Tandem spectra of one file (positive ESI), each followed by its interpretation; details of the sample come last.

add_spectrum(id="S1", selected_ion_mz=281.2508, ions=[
    (91.0554, 30, "C7H7+ loss of C11H26O2"),
    (95.0862, 100, "C7H11+ loss of C11H22O2"),
    (105.0700, 34, "C8H9+ loss of C10H24O2"),
    (107.0856, 48, "C8H11+ loss of C10H22O2"),
    (109.1025, 73, "C8H13+ loss of C10H20O2"),
    (119.0863, 48, "C9H11+ loss of C9H22O2"),
    (133.1023, 71, "C10H13+ loss of C8H20O2"),
    (135.1187, 36),
    (147.1182, 84, "C11H15+ loss of C7H18O2"),
    (149.1333, 28, "C11H17+ loss of C7H16O2"),
    (161.1336, 69),
    (175.1497, 29),
    (189.1640, 29),
    (245.2280, 33, "C18H29+ loss of 2 H2O")
])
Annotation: Tentative composition C18H33O2+. This scan alone may not settle the call. Estimated probability 0.77. Retention time: 9.6 min.

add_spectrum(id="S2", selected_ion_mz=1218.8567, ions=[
    (142.0873, 43, "C7H12NO2+"),
    (171.1498, 30, "C9H19N2O+"),
    (199.1458, 29),
    (224.1660, 100, "C13H22NO2+"),
    (228.1246, 54),
    (323.2329, 23),
    (326.2411, 29),
    (397.2804, 59),
    (425.3121, 51),
    (426.3203, 28),
    (637.4752, 46),
    (1105.7783, 25),
    (1200.8328, 23, "C62H110N11O12+ loss of H2O"),
    (1218.8455, 81, "C62H112N11O13+ precursor")
])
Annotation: Tentatively Cyclosporin C, CC=CCC(C)C(O)C1C(=O)NC(C(C)O)C(=O)N(C)CC(=O)N(C)C(CC(C)C)C(=O)NC(C(C)C)C(=O)N(C)C(CC(C)C)C(=O)NC(C)C(=O)NC(C)C(=O)N(C)C(CC(C)C)C(=O)N(C)C(CC(C)C)C(=O)N(C)C(C(C)C)C(=O)N1C or a related isomer (C62H111N11O13, [M+H]+). Estimated probability 0.58. Retention time: 10.0 min.
Structure candidates for C62H111N11O13 [M+H]+, most likely first: Cyclosporin C, CC=CCC(C)C(O)C1C(=O)NC(C(C)O)C(=O)N(C)CC(=O)N(C)C(CC(C)C)C(=O)NC(C(C)C)C(=O)N(C)C(CC(C)C)C(=O)NC(C)C(=O)NC(C)C(=O)N(C)C(CC(C)C)C(=O)N(C)C(CC(C)C)C(=O)N(C)C(C(C)C)C(=O)N1C: 58%; other: 42%

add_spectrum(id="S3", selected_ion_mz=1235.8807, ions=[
    (142.0875, 48, "C7H12NO2+"),
    (199.1472, 19, "C15H19+"),
    (210.1509, 22, "C12H20NO2+"),
    (224.1659, 47, "C13H22NO2+"),
    (228.1237, 18),
    (298.2168, 17),
    (425.3176, 42),
    (628.9065, 32),
    (1200.8518, 22),
    (1218.8597, 100),
    (1219.8583, 87),
    (1220.8630, 32),
    (1232.8379, 22),
    (1233.8429, 21)
])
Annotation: [M+NH4]+ of C62H111N11O13; probably Cyclosporin C, CC=CCC(C)C(O)C1C(=O)NC(C(C)O)C(=O)N(C)CC(=O)N(C)C(CC(C)C)C(=O)NC(C(C)C)C(=O)N(C)C(CC(C)C)C(=O)NC(C)C(=O)NC(C)C(=O)N(C)C(CC(C)C)C(=O)N(C)C(CC(C)C)C(=O)N(C)C(C(C)C)C(=O)N1C or a near isomer. Estimated probability 0.89. Retention time: 9.7 min.
Structure candidates for C62H111N11O13 [M+NH4]+, most likely first: Cyclosporin C, CC=CCC(C)C(O)C1C(=O)NC(C(C)O)C(=O)N(C)CC(=O)N(C)C(CC(C)C)C(=O)NC(C(C)C)C(=O)N(C)C(CC(C)C)C(=O)NC(C)C(=O)NC(C)C(=O)N(C)C(CC(C)C)C(=O)N(C)C(CC(C)C)C(=O)N(C)C(C(C)C)C(=O)N1C: 42%; [8'-Hydroxy-MeBmt]1-CsA, CCC1NC(=O)C(C(O)C(C)CC=CCO)N(C)C(=O)C(C(C)C)N(C)C(=O)C(CC(C)C)N(C)C(=O)C(CC(C)C)N(C)C(=O)C(C)NC(=O)C(C)NC(=O)C(CC(C)C)N(C)C(=O)C(C(C)C)NC(=O)C(CC(C)C)N(C)C(=O)CN(C)C1=O: 5%; other: 53%

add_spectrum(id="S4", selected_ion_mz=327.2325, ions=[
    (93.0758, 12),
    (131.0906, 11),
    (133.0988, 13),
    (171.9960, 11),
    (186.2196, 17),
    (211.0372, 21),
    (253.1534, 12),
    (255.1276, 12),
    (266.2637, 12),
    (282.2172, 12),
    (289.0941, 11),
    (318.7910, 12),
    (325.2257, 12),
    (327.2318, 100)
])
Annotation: Tentative composition C20H32NaO2+. This scan alone may not settle the call. Retention time: 10.5 min.

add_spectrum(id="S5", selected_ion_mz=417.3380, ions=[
    (137.0610, 100, "C8H9O2+"),
    (138.0629, 9),
    (151.0767, 11, "C9H11O2+"),
    (163.0773, 5),
    (165.0916, 27, "C10H13O2+"),
    (175.0785, 6),
    (177.0933, 11),
    (191.1095, 9),
    (203.1062, 8, "C13H15O2+"),
    (205.1217, 7, "C13H17O2+"),
    (207.1028, 12, "C12H15O3+"),
    (217.1211, 12, "C14H17O2+"),
    (399.2992, 6),
    (417.3388, 7, "C27H45O3+ precursor")
])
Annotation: Tentative composition C27H45O3+. Estimated probability 0.88. Retention time: 10.3 min.

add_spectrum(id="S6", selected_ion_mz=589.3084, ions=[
    (124.0758, 6, "C7H10NO+"),
    (180.1039, 80, "C10H14NO2+"),
    (181.1077, 9),
    (182.1117, 5, "C5H16N3O4+"),
    (289.1640, 5),
    (299.1407, 98),
    (300.1434, 17),
    (301.1570, 100),
    (302.1590, 15),
    (303.1714, 34),
    (304.1791, 7, "C20H22N3+"),
    (464.2187, 7),
    (466.2386, 16),
    (467.2409, 5)
])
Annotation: Ion C33H41N4O6+, likely [M+H]+ of C33H40N4O6; structure open. Class: Tetrapyrroles and derivatives. Estimated probability 0.93. Retention time: 9.6 min.
Structure candidates for C33H40N4O6 [M+H]+, most likely first: C=CC1=C(C)C(Cc2[nH]c(Cc3[nH]c(CC4NC(=O)C(C)=C4C=C)c(C)c3CCC(=O)O)c(CCC(=O)O)c2C)NC1=O: 30%; C=CC1=C(C)C(Cc2[nH]c(Cc3[nH]c(CC4NC(=O)C(C=C)=C4C)c(C)c3CCC(=O)O)c(CCC(=O)O)c2C)NC1=O (in silico): 3%; other: 67%

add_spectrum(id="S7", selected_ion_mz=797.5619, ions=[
    (335.2385, 32, "C24H31O+"),
    (337.2570, 21, "C17H37O6+"),
    (353.2493, 100),
    (354.2507, 25),
    (355.2657, 100, "C24H35O2+"),
    (356.2682, 16),
    (371.2616, 75, "C24H35O3+"),
    (372.2649, 19),
    (725.5198, 23, "C48H69O5+ loss of H8O4"),
    (726.5305, 16),
    (743.5312, 77, "C48H71O6+ loss of 3 H2O"),
    (744.5308, 47),
    (745.5361, 12),
    (761.5353, 19, "C48H73O7+ loss of 2 H2O")
])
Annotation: Tentative composition C48H77O9+. Estimated probability 0.55. Retention time: 10.0 min.
Structure candidates for C48H76O9 [M+H]+, most likely first: CC(CCC(=O)OC1CCC2(C)C(C1)CC(O)C1C2CC(O)C2(C)C(C(C)CCC(=O)O)CCC12)C1CCC2C3C(=O)CC4CC(O)CCC4(C)C3CC(O)C12C (in silico): 19%; other: 81%

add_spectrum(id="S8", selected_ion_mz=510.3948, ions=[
    (104.1077, 100, "C5H14NO+"),
    (121.0963, 10),
    (125.0027, 22),
    (149.1295, 14),
    (155.0126, 15),
    (165.1414, 9),
    (166.0629, 19, "C5H13NO3P+"),
    (184.0756, 91),
    (185.0762, 12),
    (219.1194, 9),
    (307.2615, 10),
    (337.2097, 10),
    (339.2278, 14, "C16H36O5P+ loss of C10H21NO"),
    (510.3948, 47, "C26H57NO6P+ precursor")
])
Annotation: Likely the lipid LPC O-18:0 (C26H56NO6P, [M+H]+). Estimated probability 0.73. Retention time: 10.4 min.

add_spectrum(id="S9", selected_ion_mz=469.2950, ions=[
    (98.9836, 40, "H4O4P+"),
    (107.0884, 8),
    (135.1172, 4, "C10H15+"),
    (151.0732, 4),
    (155.0109, 100),
    (156.0122, 11),
    (157.0157, 8),
    (159.1209, 5),
    (173.0198, 18, "C3H10O6P+"),
    (175.1516, 4),
    (198.1222, 4),
    (229.0517, 10),
    (250.2013, 4),
    (320.6670, 4)
])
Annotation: A weak lead: LPG O-16:1, C22H45O8P, [M+H]+. This scan alone may not settle the call. Estimated probability 0.59. Retention time: 9.8 min.

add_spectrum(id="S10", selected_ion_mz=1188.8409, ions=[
    (142.0850, 31),
    (210.1480, 52),
    (212.1285, 29, "C11H18NO3+"),
    (224.1654, 100, "C13H22NO2+"),
    (412.3018, 29),
    (524.3825, 28),
    (552.3759, 30),
    (562.3683, 30),
    (637.4609, 47),
    (661.4632, 26),
    (662.4767, 26),
    (679.4771, 59),
    (680.4876, 29),
    (1188.8372, 84, "C61H110N11O12+ precursor")
])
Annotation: Tentative composition C61H110N11O12+. Estimated probability 0.56. Retention time: 10.0 min.
Structure candidates for C61H109N11O12 [M+H]+, most likely first: Cyclosporin B, CC=CCC(C)C(O)C1C(=O)NC(C)C(=O)N(C)CC(=O)N(C)C(CC(C)C)C(=O)NC(C(C)C)C(=O)N(C)C(CC(C)C)C(=O)NC(C)C(=O)NC(C)C(=O)N(C)C(CC(C)C)C(=O)N(C)C(CC(C)C)C(=O)N(C)C(C(C)C)C(=O)N1C: 8%; cyclosporin A metabolite M21, CC=CCC(C)C(O)C1C(=O)NC(CC)C(=O)N(C)CC(=O)NC(CC(C)C)C(=O)NC(C(C)C)C(=O)N(C)C(CC(C)C)C(=O)NC(C)C(=O)NC(C)C(=O)N(C)C(CC(C)C)C(=O)N(C)C(CC(C)C)C(=O)N(C)C(C(C)C)C(=O)N1C: 5%; CC=CCC(C)C(O)C1C(O)=NC(CC)C(=O)N(C)CC(=O)N(C)C(CC(C)C)C(O)=NC(C(C)C)C(O)=NC(CC(C)C)C(O)=NC(C)C(O)=NC(C)C(=O)N(C)C(CC(C)C)C(=O)N(C)C(CC(C)C)C(=O)N(C)C(C(C)C)C(=O)N1C: 4%; CCC1NC(=O)C(CC(C)CC=O)N(C)C(=O)C(C(C)C)N(C)C(=O)C(CC(C)C)N(C)C(=O)C(CC(C)C)N(C)C(=O)C(C)NC(=O)C(C)NC(=O)C(CCC(C)C)N(C)C(=O)C(C(C)C)NC(=O)C(CC(C)C)N(C)C(=O)CN(C)C1=O: 4%; other: 79%

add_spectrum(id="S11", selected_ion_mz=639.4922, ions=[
    (165.0925, 16, "C10H13O2+"),
    (321.2125, 21),
    (323.2562, 8),
    (335.1315, 7),
    (337.2729, 9),
    (339.2224, 100),
    (340.2245, 17),
    (341.2163, 12),
    (346.2742, 8, "C22H36NO2+"),
    (357.2345, 85, "C18H33N2O5+"),
    (358.2375, 22),
    (375.2432, 31),
    (376.2482, 11),
    (639.4971, 25, "C36H67N2O7+ precursor")
])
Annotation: Tentative composition C36H67N2O7+. This spectrum alone may not be enough to confirm it. Estimated probability 0.61. Retention time: 10.3 min.
Structure candidates for C36H66N2O7 [M+H]+, most likely first: CC(C)CCCCCCCC=CCCC(=O)OC(CCCCCCCCCCC(C)C)CC(=O)NCC(=O)NC(CO)C(=O)O: 16%; CCCCCC=CCCCCCCCC(=O)OC(CCCCCCCC)CCCCCCC(=O)NCC(=O)NC(CO)C(=O)O: 6%; other: 78%

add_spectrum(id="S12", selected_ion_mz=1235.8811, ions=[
    (142.0874, 46, "C7H12NO2+"),
    (199.1454, 27, "C10H19N2O2+"),
    (210.1498, 21, "C12H20NO2+"),
    (224.1665, 54, "C13H22NO2+"),
    (298.2132, 21),
    (397.2843, 24),
    (425.3154, 45),
    (524.3909, 22),
    (628.9073, 35),
    (1200.8501, 29),
    (1218.8586, 100),
    (1219.8577, 85),
    (1220.8638, 41),
    (1232.8361, 21)
])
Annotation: [M+NH4]+ of C62H111N11O13; probably Cyclosporin C, CC=CCC(C)C(O)C1C(=O)NC(C(C)O)C(=O)N(C)CC(=O)N(C)C(CC(C)C)C(=O)NC(C(C)C)C(=O)N(C)C(CC(C)C)C(=O)NC(C)C(=O)NC(C)C(=O)N(C)C(CC(C)C)C(=O)N(C)C(CC(C)C)C(=O)N(C)C(C(C)C)C(=O)N1C or a near isomer. Estimated probability 0.90. Retention time: 9.7 min.
Structure candidates for C62H111N11O13 [M+NH4]+, most likely first: Cyclosporin C, CC=CCC(C)C(O)C1C(=O)NC(C(C)O)C(=O)N(C)CC(=O)N(C)C(CC(C)C)C(=O)NC(C(C)C)C(=O)N(C)C(CC(C)C)C(=O)NC(C)C(=O)NC(C)C(=O)N(C)C(CC(C)C)C(=O)N(C)C(CC(C)C)C(=O)N(C)C(C(C)C)C(=O)N1C: 43%; [8'-Hydroxy-MeBmt]1-CsA, CCC1NC(=O)C(C(O)C(C)CC=CCO)N(C)C(=O)C(C(C)C)N(C)C(=O)C(CC(C)C)N(C)C(=O)C(CC(C)C)N(C)C(=O)C(C)NC(=O)C(C)NC(=O)C(CC(C)C)N(C)C(=O)C(C(C)C)NC(=O)C(CC(C)C)N(C)C(=O)CN(C)C1=O: 5%; other: 52%

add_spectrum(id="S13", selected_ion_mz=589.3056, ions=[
    (124.0753, 3),
    (180.1032, 47, "C10H14NO2+"),
    (181.1033, 9, "C14H13+"),
    (232.0972, 2),
    (297.1237, 7, "C17H17N2O3+"),
    (299.1407, 100),
    (300.1429, 19),
    (301.1550, 17),
    (302.1649, 4, "C20H20N3+"),
    (303.1710, 18),
    (304.1750, 3),
    (313.2182, 2),
    (464.2198, 14),
    (465.2287, 6, "C28H33O6+ loss of C5H8N4")
])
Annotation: Tentatively C=CC1=C(C)C(Cc2[nH]c(Cc3[nH]c(C=C4NC(=O)C(C)=C4CC)c(C)c3CCC(=O)O)c(CCC(=O)O)c2C)NC1=O or a related isomer (C33H40N4O6, [M+H]+). Class: Tetrapyrroles and derivatives. Estimated probability 0.51. Retention time: 10.0 min.

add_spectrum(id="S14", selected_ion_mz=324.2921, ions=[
    (93.0716, 43, "C7H9+"),
    (95.0857, 71, "C7H11+"),
    (105.0706, 48, "C8H9+"),
    (107.0862, 30, "C8H11+"),
    (109.1009, 57, "C8H13+"),
    (121.1025, 25, "C9H13+"),
    (123.1168, 23, "C9H15+"),
    (133.1008, 42, "C10H13+ loss of C10H25NO2"),
    (135.1186, 32, "C10H15+ loss of C10H23NO2"),
    (147.1152, 24, "C11H15+ loss of C9H23NO2"),
    (149.1309, 26, "C11H17+ loss of C9H21NO2"),
    (161.1329, 27, "C12H17+ loss of C8H21NO2"),
    (306.2815, 100, "C20H36NO+ loss of H2O"),
    (307.2715, 32)
])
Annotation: A weak lead: NAE 18:2, C20H37NO2, [M+H]+. Estimated probability 0.53. Retention time: 10.2 min.

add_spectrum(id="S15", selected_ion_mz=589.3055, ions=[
    (124.0736, 5),
    (180.1031, 51, "C10H14NO2+"),
    (181.1071, 12),
    (297.1270, 4, "C22H17O+"),
    (299.1406, 100),
    (300.1430, 22),
    (301.1549, 25, "C17H21N2O3+"),
    (302.1570, 3),
    (303.1709, 15),
    (304.1753, 5),
    (313.2215, 4, "C15H29N4O3+"),
    (464.2207, 12),
    (465.2259, 4),
    (466.2293, 4, "C26H32N3O5+ loss of C7H9NO")
])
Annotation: Tentatively C=CC1=C(C)C(Cc2[nH]c(Cc3[nH]c(C=C4NC(=O)C(C)=C4CC)c(C)c3CCC(=O)O)c(CCC(=O)O)c2C)NC1=O or a related isomer (C33H40N4O6, [M+H]+). Class: Tetrapyrroles and derivatives. Estimated probability 0.51. Retention time: 10.0 min.

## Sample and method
The study covers: Homo sapiens, Rattus norvegicus
Acquired on: maXis
Preparation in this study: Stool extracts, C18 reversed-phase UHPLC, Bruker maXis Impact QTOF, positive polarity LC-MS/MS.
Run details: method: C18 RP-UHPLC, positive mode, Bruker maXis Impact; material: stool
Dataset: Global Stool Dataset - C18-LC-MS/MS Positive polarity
Keywords: Stool
